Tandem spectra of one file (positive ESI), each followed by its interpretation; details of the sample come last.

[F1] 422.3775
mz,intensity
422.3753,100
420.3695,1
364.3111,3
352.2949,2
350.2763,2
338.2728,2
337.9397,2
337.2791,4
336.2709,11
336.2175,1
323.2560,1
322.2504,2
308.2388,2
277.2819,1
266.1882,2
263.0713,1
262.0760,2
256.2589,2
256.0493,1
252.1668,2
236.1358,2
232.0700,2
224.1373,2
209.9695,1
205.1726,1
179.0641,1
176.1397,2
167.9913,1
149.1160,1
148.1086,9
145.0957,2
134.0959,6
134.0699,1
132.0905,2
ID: Ion formula probably C30H48N+. tR 576 s.

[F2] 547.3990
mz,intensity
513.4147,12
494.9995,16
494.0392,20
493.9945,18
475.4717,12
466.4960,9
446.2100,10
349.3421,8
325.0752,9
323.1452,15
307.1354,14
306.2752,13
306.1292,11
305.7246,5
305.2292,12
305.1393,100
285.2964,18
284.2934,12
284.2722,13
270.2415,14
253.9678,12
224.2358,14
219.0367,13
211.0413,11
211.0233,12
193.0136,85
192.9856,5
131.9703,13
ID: Ion C33H55O6+, likely [M+H]+ of C33H54O6; structure open. tR 592 s.

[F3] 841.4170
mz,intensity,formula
767.3309,6,
712.2761,8,
711.2966,6,
676.3661,11,C40H52O9+•
675.3572,9,C40H51O9+
621.2885,8,
620.3104,19,C40H44O6+•
619.2912,68,C36H43O9+
565.2303,7,
564.2317,40,
563.3397,4,
563.2286,100,C32H35O9+
456.7787,4,
417.1691,4,
415.1748,17,C23H27O7+
407.1866,4,
321.1366,4,
305.1848,4,
291.0951,4,
267.1282,9,
257.0809,4,
249.1094,8,
247.0941,5,
219.1724,12,
217.1212,4,
205.1185,4,
163.1528,5,
163.1249,7,
163.1075,9,
149.0606,11,C9H9O2+
124.0863,5,
123.0900,5,
121.1107,4,
108.0503,5,
107.0493,17,C7H7O+
103.0743,5,C5H11O2+
ID: Ion formula probably C49H61O12+. A better scan would help confirm this. Confidence 0.76. tR 585 s.
Structure candidates for C49H60O12 [M+H]+, most likely first: 14% CC(C)(C)c1cc(CCC(=O)OCC(COC(=O)CCc2ccc(O)cc2)(COC(=O)CCc2ccc(O)cc2)COC(=O)CCc2ccc(O)cc2)cc(C(C)(C)C)c1O | 86% not listed

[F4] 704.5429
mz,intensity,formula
704.5449,46,C42H74NO7+ precursor
684.4374,6,
645.5165,6,
592.4094,5,
591.3887,9,
574.4055,6,
564.5154,5,C39H66NO+
537.4838,6,
465.0379,5,
463.2949,9,
462.2856,36,C26H40NO6+
435.2967,26,
434.2913,74,C25H40NO5+
416.2704,9,
389.2804,7,
388.2810,5,
351.1627,9,
350.1593,32,C18H24NO6+
332.1532,7,
325.2083,5,
323.1750,9,
322.1646,100,C17H24NO5+
305.1541,20,C21H21O2+
304.1541,52,C17H22NO4+
288.1354,5,
287.1421,11,
286.1399,31,C14H22O6+•
281.1409,13,
276.1609,18,C16H22NO3+
263.1469,6,
262.1432,9,C15H20NO3+
245.1124,16,
227.1100,6,
226.1205,7,
190.1227,21,C12H16NO+
112.0473,6,
ID: Ion formula probably C42H74NO7+. A better scan would help confirm this. Confidence 0.74. tR 611 s.

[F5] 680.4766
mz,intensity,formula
678.4318,4,
677.4259,4,
664.4542,17,
663.4500,35,C42H64O4P+
609.3933,9,
608.3901,35,
607.3884,90,C38H56O4P+
607.2972,3,
553.3250,7,
552.3262,32,
551.4727,2,
551.3245,94,
498.2737,2,
497.2811,9,C30H42O4P+
496.2688,31,
495.3257,3,
495.2649,100,C30H40O4P+
495.0916,2,
468.0399,2,
441.2288,3,
440.1974,7,C25H31NO4P+
439.1991,16,
409.9494,2,
378.3153,3,
369.3051,3,
351.3036,6,
328.0966,2,
115.0845,6,
ID: Ion formula probably C42H67NO4P+. Likely class: Organic phosphoric acids and derivatives. Confidence 0.86. tR 622 s.

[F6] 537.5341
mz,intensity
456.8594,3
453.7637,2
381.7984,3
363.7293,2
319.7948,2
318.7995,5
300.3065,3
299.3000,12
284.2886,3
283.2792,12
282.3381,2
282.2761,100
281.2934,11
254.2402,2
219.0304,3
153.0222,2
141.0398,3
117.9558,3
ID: Composition C34H69N2O2+; not identified further. A better scan would help confirm this. Some main peaks are unassigned, so the spectrum may be mixed. tR 626 s.

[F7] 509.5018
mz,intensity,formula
470.3783,9,
432.7772,9,
423.1235,5,
386.1477,7,
383.1077,7,
363.1876,5,
361.7898,7,
355.3000,12,
342.0564,5,
337.3234,8,C21H41N2O+
336.8074,7,
331.8261,9,
310.3098,27,C20H40NO+
299.3032,14,
283.2819,12,
282.2776,89,C18H36NO+
281.2947,15,C18H37N2+
277.7909,7,
271.2772,22,
255.2536,6,
254.2456,100,
253.2632,29,C16H33N2+
246.0258,5,
226.2224,5,
226.1968,9,
225.2399,6,
208.1202,7,
207.1142,9,
205.0149,7,
196.1648,10,
191.9035,7,
179.1761,7,
175.0605,7,
167.0994,9,
158.9885,5,
149.1304,9,
ID: Composition C32H65N2O2+; not identified further. Confidence 0.96. tR 583 s.

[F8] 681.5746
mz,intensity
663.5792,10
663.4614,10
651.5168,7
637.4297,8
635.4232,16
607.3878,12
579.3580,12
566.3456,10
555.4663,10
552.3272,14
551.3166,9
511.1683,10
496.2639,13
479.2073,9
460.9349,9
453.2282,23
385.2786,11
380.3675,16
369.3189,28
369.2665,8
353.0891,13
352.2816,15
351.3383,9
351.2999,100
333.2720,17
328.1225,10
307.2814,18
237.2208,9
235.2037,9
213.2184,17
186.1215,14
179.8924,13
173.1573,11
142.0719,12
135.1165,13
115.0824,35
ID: Ion formula probably C40H77N2O6+. tR 618 s.

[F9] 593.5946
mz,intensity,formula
591.5604,3,
591.3504,4,
578.5055,3,
517.4088,2,
489.9570,3,
424.1410,3,
423.1094,4,
414.1522,3,
389.2563,5,
377.2424,4,
342.3489,3,
340.3489,3,
338.3500,7,
332.0154,4,
328.3351,2,
327.3792,5,
327.3314,24,
327.2792,5,
315.1118,4,
311.3113,17,
310.3829,4,
310.3098,100,C20H40NO+
309.3259,14,C20H41N2+
300.0608,3,
299.3052,3,
299.0661,4,
283.2756,4,
282.2782,4,C18H36NO+
225.2571,2,
223.0558,3,
173.1284,3,
167.0529,4,
166.0703,4,
148.0848,3,
117.0645,5,
95.0838,4,
ID: Ion formula probably C38H77N2O2+. A better scan would help confirm this. Confidence 0.70. tR 571 s.
Structure candidates for C38H76N2O2 [M+H]+, most likely first: 24% CCCCCCCCCCCCCCCCCC(=O)NCCNC(=O)CCCCCCCCCCCCCCCCC | 4% CC(C)CCCCCCCCCCCCCCC(=O)NCCNC(=O)CCCCCCCCCCCCCCC(C)C | 72% not listed

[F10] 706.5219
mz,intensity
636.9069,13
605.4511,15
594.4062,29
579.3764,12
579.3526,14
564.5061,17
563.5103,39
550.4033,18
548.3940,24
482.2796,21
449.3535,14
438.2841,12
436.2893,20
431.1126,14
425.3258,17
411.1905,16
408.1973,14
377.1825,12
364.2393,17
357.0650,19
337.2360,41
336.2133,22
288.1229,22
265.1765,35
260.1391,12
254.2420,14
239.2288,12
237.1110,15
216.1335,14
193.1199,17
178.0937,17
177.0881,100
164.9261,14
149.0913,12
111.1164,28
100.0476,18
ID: Fragments with one fitting formula: 149.0913 C5H13N2O3+, 111.1164 C8H15+. tR 578 s.

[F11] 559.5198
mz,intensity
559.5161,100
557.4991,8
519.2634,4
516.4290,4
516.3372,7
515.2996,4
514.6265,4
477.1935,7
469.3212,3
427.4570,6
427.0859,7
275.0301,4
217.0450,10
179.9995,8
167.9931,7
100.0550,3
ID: Ion formula probably C34H68N2NaO2+. Another ion of the same compound would help confirm this. tR 624 s.

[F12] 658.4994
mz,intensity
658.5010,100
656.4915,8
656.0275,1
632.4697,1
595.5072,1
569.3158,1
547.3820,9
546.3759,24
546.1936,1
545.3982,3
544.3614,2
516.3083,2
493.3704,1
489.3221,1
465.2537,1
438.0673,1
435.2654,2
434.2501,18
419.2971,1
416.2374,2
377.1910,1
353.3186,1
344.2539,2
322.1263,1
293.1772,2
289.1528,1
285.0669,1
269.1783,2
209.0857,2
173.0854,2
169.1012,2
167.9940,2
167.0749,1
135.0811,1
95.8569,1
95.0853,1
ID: Fragments with one fitting formula: 169.1012 C13H13+, 95.0853 C7H11+. tR 575 s.

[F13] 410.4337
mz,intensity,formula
408.4128,2,
395.1464,2,
353.3286,6,
326.3280,4,
312.2537,3,
298.0152,3,
286.3004,7,
285.2944,33,
284.2934,100,C18H38NO+
284.2486,6,
256.2660,4,
253.1022,4,
208.1048,5,
207.1062,6,
206.0981,10,
200.1233,6,
189.1247,6,
187.1115,7,
177.9927,3,
172.1156,4,
163.1458,4,
163.1181,4,
161.0916,3,
149.1327,6,C11H17+
124.1187,5,
122.0795,4,
ID: Ion C27H56NO+, likely [M+H]+ of C27H55NO; structure open. A better scan would help confirm this. Confidence 0.85. tR 580 s.
Structure candidates for C27H55NO [M+H]+, most likely first: 36% N-nonyloctadecanamide, CCCCCCCCCCCCCCCCCC(=O)NCCCCCCCCC | 12% N-(7-methyloctyl)octadecanamide, CCCCCCCCCCCCCCCCCC(=O)NCCCCCCC(C)C | 52% not listed

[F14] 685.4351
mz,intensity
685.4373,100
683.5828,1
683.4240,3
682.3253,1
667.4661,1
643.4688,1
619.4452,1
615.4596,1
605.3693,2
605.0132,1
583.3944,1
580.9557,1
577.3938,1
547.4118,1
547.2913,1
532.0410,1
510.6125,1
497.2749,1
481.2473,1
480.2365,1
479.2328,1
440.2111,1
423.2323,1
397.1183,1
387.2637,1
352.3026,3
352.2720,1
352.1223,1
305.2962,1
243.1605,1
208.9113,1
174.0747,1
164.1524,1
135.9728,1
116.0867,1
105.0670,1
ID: Ion formula probably C42H63NaO4P+. Another ion of the same compound would help confirm this. tR 619 s.

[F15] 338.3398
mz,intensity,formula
336.1937,17,
285.2379,5,
280.1888,6,
272.8739,8,
268.0890,10,
256.2633,100,C16H34NO+
245.0427,14,
224.1269,16,
210.0736,11,
125.1260,7,
105.0684,12,
ID: Ion C22H44NO+, likely [M+H]+ of C22H43NO; structure open. A better scan would help confirm this. Confidence 0.86. tR 584 s.
Structure candidates for C22H43NO [M+H]+, most likely first: 31% N-cyclohexylhexadecanamide, CCCCCCCCCCCCCCCC(=O)NC1CCCCC1 | 69% not listed

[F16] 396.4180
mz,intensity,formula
396.4172,100,C26H54NO+ precursor
380.3640,2,
341.3673,2,
340.3578,17,C22H46NO+
340.2906,1,
338.3522,1,
326.3626,1,
313.3293,2,
285.2950,2,
284.2946,3,C18H38NO+
266.2854,1,C18H36N+
212.1979,1,
182.1878,2,
169.9843,1,
130.1564,14,
130.1282,1,
115.0964,1,
ID: Likely amylamine-C21:0, CCCCCCCCCCCCCCCCCCCCC(=O)NCCCCC or a close isomer (C26H53NO, [M+H]+). A better scan would help confirm this. Confidence 0.70. tR 589 s.
Structure candidates for C26H53NO [M+H]+, most likely first: 10% N-decylhexadecanamide, CCCCCCCCCCCCCCCC(=O)NCCCCCCCCCC | 7% amylamine-C21:0, CCCCCCCCCCCCCCCCCCCCC(=O)NCCCCC | 83% not listed

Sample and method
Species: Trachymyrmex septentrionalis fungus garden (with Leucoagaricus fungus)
Instrument: maXis
Method: UPLC C18 reversed phase, maXis Q-TOF, ESI positive
Material: fungus garden
Extract: dichloromethane-methanol 2:1
Latitude and longitude as deposited: 34.39 N, 79.00 W
Health: healthy
Setting: North Carolina (colony collection site)
Data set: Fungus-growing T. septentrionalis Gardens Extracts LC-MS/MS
Tags: Trachymyrmex septentrionalis
MassIVE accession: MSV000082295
